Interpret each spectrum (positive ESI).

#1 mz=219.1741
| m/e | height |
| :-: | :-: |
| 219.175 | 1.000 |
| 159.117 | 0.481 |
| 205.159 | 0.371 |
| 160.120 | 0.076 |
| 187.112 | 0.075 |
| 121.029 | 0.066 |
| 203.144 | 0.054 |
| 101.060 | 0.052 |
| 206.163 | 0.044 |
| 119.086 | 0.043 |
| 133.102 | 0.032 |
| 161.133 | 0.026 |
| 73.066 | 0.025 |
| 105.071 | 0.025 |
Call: Best ion formula, uncertain: C15H23O+. Confidence 0.78. RT = 11.4 min.
Peak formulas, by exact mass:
105.071 C8H9+ loss of C7H14O
119.086 C9H11+ loss of C6H12O
133.102 C10H13+ loss of C5H10O
159.117 C12H15+ loss of C3H8O
161.133 C12H17+ loss of C3H6O
203.144 C14H19O+ loss of CH4
205.159 C14H21O+ loss of CH2
219.175 C15H23O+ precursor

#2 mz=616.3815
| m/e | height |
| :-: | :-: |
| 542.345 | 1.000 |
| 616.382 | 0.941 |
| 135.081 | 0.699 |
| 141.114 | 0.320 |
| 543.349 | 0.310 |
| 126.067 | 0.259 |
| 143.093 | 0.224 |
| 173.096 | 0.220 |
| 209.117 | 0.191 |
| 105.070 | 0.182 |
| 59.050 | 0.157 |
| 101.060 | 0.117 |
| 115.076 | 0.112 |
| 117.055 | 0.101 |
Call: Small ions: 141.114 C6H13N4+, 117.055 C5H9O3+, 115.076 C6H11O2+, 105.070 C8H9+, 101.060 C5H9O2+. RT = 11.4 min

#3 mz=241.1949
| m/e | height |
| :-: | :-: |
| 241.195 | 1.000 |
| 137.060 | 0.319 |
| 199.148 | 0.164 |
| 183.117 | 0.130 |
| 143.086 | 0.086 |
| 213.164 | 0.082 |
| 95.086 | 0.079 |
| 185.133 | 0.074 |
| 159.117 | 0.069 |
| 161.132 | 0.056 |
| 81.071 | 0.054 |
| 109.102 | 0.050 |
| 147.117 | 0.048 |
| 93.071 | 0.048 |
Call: Best ion formula, uncertain: C18H25+. Confidence 0.86. RT = 11.4 min.
Peak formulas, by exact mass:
81.071 C6H9+ loss of C12H16
93.071 C7H9+ loss of C11H16
95.086 C7H11+ loss of C11H14
109.102 C8H13+ loss of C10H12
143.086 C11H11+ loss of C7H14
147.117 C11H15+ loss of C7H10
159.117 C12H15+ loss of C6H10
161.132 C12H17+ loss of C6H8
183.117 C14H15+ loss of C4H10
185.133 C14H17+ loss of C4H8
199.148 C15H19+ loss of C3H6
213.164 C16H21+ loss of C2H4
241.195 C18H25+ precursor

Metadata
Organism or sample type: Fusarium fujikuroi
MS platform: Q Exactive
Medium: low-nitrogen ICI medium (6 mM NH4NO3)
Material: culture extract
Treatment: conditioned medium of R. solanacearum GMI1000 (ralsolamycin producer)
Dataset: Fusarium
Keywords: Co-Culture 10% ICI 100% ICI
